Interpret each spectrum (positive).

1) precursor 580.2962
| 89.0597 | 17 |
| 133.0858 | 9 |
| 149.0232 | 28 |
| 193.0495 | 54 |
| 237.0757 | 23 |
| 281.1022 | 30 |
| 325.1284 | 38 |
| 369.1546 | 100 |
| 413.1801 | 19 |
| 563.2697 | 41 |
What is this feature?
C26H46NO13+; most likely C26H42O13 as [M+NH4]+. No structure assigned. Retention time: 565 s. CE 30.
Assigned peaks: 89.0597 C4H9O2+ | 133.0858 C6H13O3+ | 149.0232 C8H5O3+ | 193.0495 C10H9O4+ | 237.0757 C12H13O5+ | 281.1022 C14H17O6+ | 563.2697 C26H43O13+
Structure candidates for C26H42O13 [M+NH4]+, most likely first: O=C(OCCOCCOCCOCCO)c1ccc(C(=O)OCCOCCOCCOCCOCCO)cc1 (in silico), p=0.15 | O=C(OCCOCCOCCOCCO)c1cccc(C(=O)OCCOCCOCCOCCOCCO)c1 (in silico), p=0.03 | not listed, p=0.82

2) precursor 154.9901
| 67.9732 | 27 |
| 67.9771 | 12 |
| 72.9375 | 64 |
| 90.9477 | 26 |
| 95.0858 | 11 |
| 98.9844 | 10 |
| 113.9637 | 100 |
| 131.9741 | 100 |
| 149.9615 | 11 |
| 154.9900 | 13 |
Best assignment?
Reads as inorganic or metal-containing ion. Retention time: 567 s. CE 30.

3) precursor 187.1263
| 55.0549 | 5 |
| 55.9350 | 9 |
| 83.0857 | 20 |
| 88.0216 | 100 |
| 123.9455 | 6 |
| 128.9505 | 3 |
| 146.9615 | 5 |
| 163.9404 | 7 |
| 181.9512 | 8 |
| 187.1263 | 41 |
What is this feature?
Tentatively 3-cyclohexyl-1,1-dimethylthiourea, CN(C)C(=S)NC1CCCCC1 or a related isomer (C9H18N2S, [M+H]+). Retention time: 574 s. CE 30.
Assigned peaks: 55.0549 C4H7+ | 83.0857 C6H11+ | 88.0216 C3H6NS+ | 187.1263 precursor
Structure candidates for C9H18N2S [M+H]+, most likely first: 3-cyclohexyl-1,1-dimethylthiourea, CN(C)C(=S)NC1CCCCC1, p=0.47 | not listed, p=0.53

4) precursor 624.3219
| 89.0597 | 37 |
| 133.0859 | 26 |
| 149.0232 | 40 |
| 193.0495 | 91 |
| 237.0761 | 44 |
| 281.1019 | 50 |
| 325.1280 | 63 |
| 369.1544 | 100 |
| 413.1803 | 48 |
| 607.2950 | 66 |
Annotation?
C28H50NO14+; most likely C28H46O14 as [M+NH4]+. No structure assigned. Retention time: 576 s. CE 30.
Assigned peaks: 89.0597 C4H9O2+ | 133.0859 C6H13O3+ | 149.0232 C8H5O3+ | 193.0495 C10H9O4+ | 237.0761 C12H13O5+ | 281.1019 C14H17O6+ | 325.1280 C16H21O7+ | 607.2950 C28H47O14+
Structure candidates for C28H46O14 [M+NH4]+, most likely first: O=C(OCCOCCOCCOCCOCCO)c1ccc(C(=O)OCCOCCOCCOCCOCCO)cc1, p=0.30 | O=C(OCCOCCOCCOCCOCCO)c1ccccc1C(=O)OCCOCCOCCOCCOCCO (in silico), p=0.04 | not listed, p=0.66

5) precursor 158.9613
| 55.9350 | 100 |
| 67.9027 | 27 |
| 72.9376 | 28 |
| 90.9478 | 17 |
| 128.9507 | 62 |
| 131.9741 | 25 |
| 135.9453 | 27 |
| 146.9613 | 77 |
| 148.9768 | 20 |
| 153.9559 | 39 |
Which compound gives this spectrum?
Reads as inorganic or metal-containing ion. Retention time: 576 s. CE 30.

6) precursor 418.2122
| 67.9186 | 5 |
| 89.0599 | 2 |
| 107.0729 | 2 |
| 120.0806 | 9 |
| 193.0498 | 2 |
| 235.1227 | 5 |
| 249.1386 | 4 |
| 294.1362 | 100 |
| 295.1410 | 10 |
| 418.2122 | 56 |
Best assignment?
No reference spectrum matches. Ranked ion formulas (unconfirmed): C25H28N3O3+ 0.73. The first would be C25H27N3O3 as [M+H]+. Assuming C25H28N3O3+: fragments: 249.1386 C17H17N2+, 235.1227 C16H15N2+, 120.0806 C8H10N+. Retention time: 577 s. CE 30.

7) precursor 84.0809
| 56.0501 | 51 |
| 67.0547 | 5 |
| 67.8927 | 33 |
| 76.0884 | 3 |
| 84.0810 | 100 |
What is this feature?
C5H10N+; most likely C5H9N as [M+H]+. No structure assigned. Retention time: 581 s. CE 30.
Assigned peaks: 56.0501 C3H6N+ | 67.0547 C5H7+ | 84.0810 precursor
Structure candidates for C5H9N [M+H]+, most likely first: Pentanenitrile, CCCCC#N, p=0.37 | 1,2,3,6-Tetrahydropyridine, C1=CCNCC1, p=0.06 | 2-Methylbutyronitrile, CCC(C)C#N, p=0.05 | not listed, p=0.52

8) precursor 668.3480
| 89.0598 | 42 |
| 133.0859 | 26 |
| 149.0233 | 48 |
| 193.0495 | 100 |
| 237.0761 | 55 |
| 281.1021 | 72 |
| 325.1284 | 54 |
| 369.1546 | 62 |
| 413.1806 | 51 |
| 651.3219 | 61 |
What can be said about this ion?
Best ion formula, uncertain: C30H54NO15+. Retention time: 585 s. CE 30.
Assigned peaks: 89.0598 C4H9O2+ | 133.0859 C6H13O3+ | 149.0233 C8H5O3+ | 193.0495 C10H9O4+ | 237.0761 C12H13O5+ | 281.1021 C14H17O6+ | 325.1284 C16H21O7+ | 651.3219 C30H51O15+

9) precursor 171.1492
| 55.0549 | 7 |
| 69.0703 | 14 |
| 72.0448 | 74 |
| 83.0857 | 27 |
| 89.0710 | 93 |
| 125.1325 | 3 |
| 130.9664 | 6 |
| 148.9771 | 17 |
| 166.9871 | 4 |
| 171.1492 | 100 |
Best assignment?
C9H19N2O+; most likely C9H18N2O as [M+H]+. No structure assigned. Retention time: 589 s. CE 30.
Assigned peaks: 55.0549 C4H7+ | 69.0703 C5H9+ | 72.0448 C3H6NO+ | 83.0857 C6H11+ | 89.0710 C3H9N2O+ | 171.1492 precursor
Structure candidates for C9H18N2O [M+H]+, most likely first: 3-Cyclohexyl-1,1-dimethylurea, CN(C)C(=O)NC1CCCCC1, p=0.27 | not listed, p=0.73

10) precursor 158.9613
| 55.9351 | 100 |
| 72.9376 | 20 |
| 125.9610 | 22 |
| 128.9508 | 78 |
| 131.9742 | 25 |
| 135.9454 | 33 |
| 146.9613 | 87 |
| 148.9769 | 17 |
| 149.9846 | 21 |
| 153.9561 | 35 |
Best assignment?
Reads as inorganic or metal-containing ion. Retention time: 592 s. CE 30.

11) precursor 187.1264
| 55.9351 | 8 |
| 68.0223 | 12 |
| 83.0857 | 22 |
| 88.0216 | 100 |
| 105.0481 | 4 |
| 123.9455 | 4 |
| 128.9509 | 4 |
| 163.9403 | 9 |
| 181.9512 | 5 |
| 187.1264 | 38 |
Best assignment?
Tentatively 3-cyclohexyl-1,1-dimethylthiourea, CN(C)C(=S)NC1CCCCC1 or a related isomer (C9H18N2S, [M+H]+). Retention time: 606 s. CE 30.
Assigned peaks: 83.0857 C6H11+ | 88.0216 C3H6NS+ | 187.1264 precursor
Structure candidates for C9H18N2S [M+H]+, most likely first: 3-cyclohexyl-1,1-dimethylthiourea, CN(C)C(=S)NC1CCCCC1, p=0.47 | not listed, p=0.53

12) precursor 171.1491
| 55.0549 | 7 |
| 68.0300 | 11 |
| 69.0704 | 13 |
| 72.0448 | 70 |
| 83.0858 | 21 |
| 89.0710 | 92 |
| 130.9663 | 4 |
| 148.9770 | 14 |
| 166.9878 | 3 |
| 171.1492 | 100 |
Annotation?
C9H19N2O+; most likely C9H18N2O as [M+H]+. No structure assigned. Retention time: 621 s. CE 30.
Assigned peaks: 55.0549 C4H7+ | 69.0704 C5H9+ | 72.0448 C3H6NO+ | 83.0858 C6H11+ | 89.0710 C3H9N2O+ | 171.1492 precursor
Structure candidates for C9H18N2O [M+H]+, most likely first: 3-Cyclohexyl-1,1-dimethylurea, CN(C)C(=O)NC1CCCCC1, p=0.27 | not listed, p=0.73

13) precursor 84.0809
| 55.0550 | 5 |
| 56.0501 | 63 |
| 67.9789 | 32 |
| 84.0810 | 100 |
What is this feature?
C5H10N+; most likely C5H9N as [M+H]+. No structure assigned. Retention time: 645 s. CE 30.
Assigned peaks: 55.0550 C4H7+ | 56.0501 C3H6N+ | 84.0810 precursor
Structure candidates for C5H9N [M+H]+, most likely first: Pentanenitrile, CCCCC#N, p=0.37 | 2-Methylbutyronitrile, CCC(C)C#N, p=0.19 | 2-ethyl-3-methyl-2H-azirine, CCC1N=C1C, p=0.08 | not listed, p=0.36

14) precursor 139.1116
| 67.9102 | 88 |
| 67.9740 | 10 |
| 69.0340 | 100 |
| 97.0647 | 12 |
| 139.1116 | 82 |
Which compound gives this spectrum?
Tentatively Isophorone, CC1=CC(=O)CC(C)(C)C1 or a related isomer (C9H14O, [M+H]+). Retention time: 653 s. CE 30.
Assigned peaks: 69.0340 C4H5O+ | 97.0647 C6H9O+ | 139.1116 precursor
Structure candidates for C9H14O [M+H]+, most likely first: Isophorone, CC1=CC(=O)CC(C)(C)C1, p=0.47 | Nona-2,5-dien-4-one, CC=CC(=O)C=CCCC, p=0.04 | 6-methyl-5-methylidenehept-2-en-4-one, C=C(C(=O)C=CC)C(C)C, p=0.03 | not listed, p=0.46

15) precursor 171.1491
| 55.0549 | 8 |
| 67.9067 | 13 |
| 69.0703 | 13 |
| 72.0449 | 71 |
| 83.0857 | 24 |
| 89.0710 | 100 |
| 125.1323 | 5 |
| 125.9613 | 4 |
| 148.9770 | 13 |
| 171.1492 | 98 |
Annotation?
C9H19N2O+; most likely C9H18N2O as [M+H]+. No structure assigned. Retention time: 654 s. CE 30.
Assigned peaks: 55.0549 C4H7+ | 69.0703 C5H9+ | 72.0449 C3H6NO+ | 83.0857 C6H11+ | 89.0710 C3H9N2O+ | 171.1492 precursor
Structure candidates for C9H18N2O [M+H]+, most likely first: 3-Cyclohexyl-1,1-dimethylurea, CN(C)C(=O)NC1CCCCC1, p=0.27 | not listed, p=0.73

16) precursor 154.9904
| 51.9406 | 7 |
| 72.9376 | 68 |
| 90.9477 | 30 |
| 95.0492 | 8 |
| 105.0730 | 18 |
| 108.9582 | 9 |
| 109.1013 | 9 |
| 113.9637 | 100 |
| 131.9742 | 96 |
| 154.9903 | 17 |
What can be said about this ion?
Reads as inorganic or metal-containing ion. Retention time: 697 s. CE 30.

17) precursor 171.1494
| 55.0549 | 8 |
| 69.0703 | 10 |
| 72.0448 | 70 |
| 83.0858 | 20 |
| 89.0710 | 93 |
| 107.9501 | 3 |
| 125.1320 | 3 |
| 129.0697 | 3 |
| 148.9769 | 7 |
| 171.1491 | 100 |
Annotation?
C9H19N2O+; most likely C9H18N2O as [M+H]+. No structure assigned. Retention time: 703 s. CE 30.
Assigned peaks: 55.0549 C4H7+ | 69.0703 C5H9+ | 72.0448 C3H6NO+ | 83.0858 C6H11+ | 89.0710 C3H9N2O+ | 171.1491 precursor
Structure candidates for C9H18N2O [M+H]+, most likely first: 3-Cyclohexyl-1,1-dimethylurea, CN(C)C(=O)NC1CCCCC1, p=0.28 | not listed, p=0.72

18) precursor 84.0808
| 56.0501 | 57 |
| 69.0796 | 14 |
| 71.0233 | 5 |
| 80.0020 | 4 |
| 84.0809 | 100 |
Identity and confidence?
C5H10N+; most likely C5H9N as [M+H]+. No structure assigned. Retention time: 725 s. CE 30.
Assigned peaks: 56.0501 C3H6N+ | 84.0809 precursor
Structure candidates for C5H9N [M+H]+, most likely first: Pentanenitrile, CCCCC#N, p=0.17 | 2-Methylbutyronitrile, CCC(C)C#N, p=0.07 | 1-methyl-1-azaspiro[2.2]pentane, CN1CC12CC2, p=0.05 | not listed, p=0.71

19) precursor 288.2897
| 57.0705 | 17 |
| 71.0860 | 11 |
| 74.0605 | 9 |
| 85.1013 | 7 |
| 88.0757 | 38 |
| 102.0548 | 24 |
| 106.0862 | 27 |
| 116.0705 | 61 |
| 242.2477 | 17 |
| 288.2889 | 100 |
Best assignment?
Ion formula C17H38NO2+; adduct and structure open. The spectrum may be mixed. Retention time: 726 s. CE 30.
Assigned peaks: 57.0705 C4H9+ | 71.0860 C5H11+ | 85.1013 C6H13+ | 242.2477 C15H32NO+ | 288.2889 precursor

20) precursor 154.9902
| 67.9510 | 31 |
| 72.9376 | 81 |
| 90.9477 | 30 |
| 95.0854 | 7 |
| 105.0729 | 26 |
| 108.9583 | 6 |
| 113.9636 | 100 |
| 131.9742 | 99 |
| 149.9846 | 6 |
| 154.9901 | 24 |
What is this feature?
Reads as inorganic or metal-containing ion. Retention time: 733 s. CE 30.

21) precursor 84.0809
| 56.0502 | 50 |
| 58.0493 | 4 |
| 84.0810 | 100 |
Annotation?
Ion formula C5H10N+; adduct and structure open. This scan alone may not settle the call. Retention time: 746 s. CE 30.
Assigned peaks: 56.0502 C3H6N+ | 84.0810 precursor
Structure candidates, most likely first: Prolinol, OCC1CCCN1 as [M+H-H2O]+, p=0.24 | piperidin-3-ol, OC1CCCNC1 as [M+H-H2O]+, p=0.09 | Tetrahydropyridine, C1=CNCCC1 as [M+H]+, p=0.04 | not listed, p=0.63

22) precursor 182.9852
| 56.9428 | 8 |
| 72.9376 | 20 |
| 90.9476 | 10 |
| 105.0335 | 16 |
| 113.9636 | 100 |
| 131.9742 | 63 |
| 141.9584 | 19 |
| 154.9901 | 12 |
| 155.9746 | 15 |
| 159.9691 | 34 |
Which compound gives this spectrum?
Reads as inorganic or metal-containing ion. Retention time: 747 s. CE 30.

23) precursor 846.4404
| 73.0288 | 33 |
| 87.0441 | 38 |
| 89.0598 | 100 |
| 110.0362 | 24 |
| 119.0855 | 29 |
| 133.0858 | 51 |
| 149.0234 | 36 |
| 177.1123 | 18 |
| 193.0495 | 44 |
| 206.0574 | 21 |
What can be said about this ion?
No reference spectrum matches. No confident formula. Low-mass fragments fit 133.0858 C6H13O3+, 119.0855 C9H11+, 89.0598 C4H9O2+, 87.0441 C4H7O2+, 73.0288 C3H5O2+. Retention time: 751 s. CE 30.

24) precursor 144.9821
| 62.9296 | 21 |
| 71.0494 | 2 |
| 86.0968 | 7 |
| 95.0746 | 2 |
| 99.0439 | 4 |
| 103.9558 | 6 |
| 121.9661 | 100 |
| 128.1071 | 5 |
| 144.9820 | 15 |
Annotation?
Reads as inorganic or metal-containing ion. Retention time: 753 s. CE 30.

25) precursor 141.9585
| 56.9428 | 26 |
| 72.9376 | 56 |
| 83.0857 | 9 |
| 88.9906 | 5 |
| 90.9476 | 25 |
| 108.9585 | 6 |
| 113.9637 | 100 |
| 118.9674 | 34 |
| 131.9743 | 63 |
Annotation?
Reads as inorganic or metal-containing ion. The spectrum may be mixed. Retention time: 760 s. CE 30.

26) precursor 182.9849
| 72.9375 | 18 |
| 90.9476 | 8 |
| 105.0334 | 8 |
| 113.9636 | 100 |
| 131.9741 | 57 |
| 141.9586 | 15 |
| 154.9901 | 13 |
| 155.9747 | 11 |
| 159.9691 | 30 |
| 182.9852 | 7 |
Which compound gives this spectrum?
Reads as inorganic or metal-containing ion. Retention time: 763 s. CE 30.

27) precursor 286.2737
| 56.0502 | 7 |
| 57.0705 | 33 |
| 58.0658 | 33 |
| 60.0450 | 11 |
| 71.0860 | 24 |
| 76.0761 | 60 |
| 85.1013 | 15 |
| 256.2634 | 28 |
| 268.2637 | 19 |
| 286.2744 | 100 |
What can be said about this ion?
Tentatively N-(2-hydroxypropyl)tetradecanamide, CCCCCCCCCCCCCC(=O)NCC(C)O or a related isomer (C17H35NO2, [M+H]+). The spectrum may be mixed. Retention time: 763 s. CE 30.
Assigned peaks: 56.0502 C3H6N+ | 57.0705 C4H9+ | 58.0658 C3H8N+ | 60.0450 C2H6NO+ | 71.0860 C5H11+ | 76.0761 C3H10NO+ | 85.1013 C6H13+ | 256.2634 C16H34NO+ | 268.2637 C17H34NO+ | 286.2744 precursor
Structure candidates for C17H35NO2 [M+H]+, most likely first: N-(2-hydroxypropyl)tetradecanamide, CCCCCCCCCCCCCC(=O)NCC(C)O, p=0.54 | not listed, p=0.46

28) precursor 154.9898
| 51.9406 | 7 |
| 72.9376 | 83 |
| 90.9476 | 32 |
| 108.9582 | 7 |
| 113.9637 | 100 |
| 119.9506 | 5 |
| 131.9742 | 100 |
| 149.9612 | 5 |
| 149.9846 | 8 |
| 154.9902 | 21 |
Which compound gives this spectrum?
Reads as inorganic or metal-containing ion. Retention time: 767 s. CE 30.

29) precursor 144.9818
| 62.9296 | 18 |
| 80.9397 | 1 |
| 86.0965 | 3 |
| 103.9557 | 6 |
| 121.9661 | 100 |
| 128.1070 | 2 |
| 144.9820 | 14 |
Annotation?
Reads as inorganic or metal-containing ion. Retention time: 770 s. CE 30.

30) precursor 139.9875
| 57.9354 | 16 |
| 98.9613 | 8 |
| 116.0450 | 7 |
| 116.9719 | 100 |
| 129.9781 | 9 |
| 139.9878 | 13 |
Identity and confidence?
Reads as inorganic or metal-containing ion. Retention time: 771 s. CE 30.

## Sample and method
Mass spectrometer: Thermo Scientific Q Exactive Plus
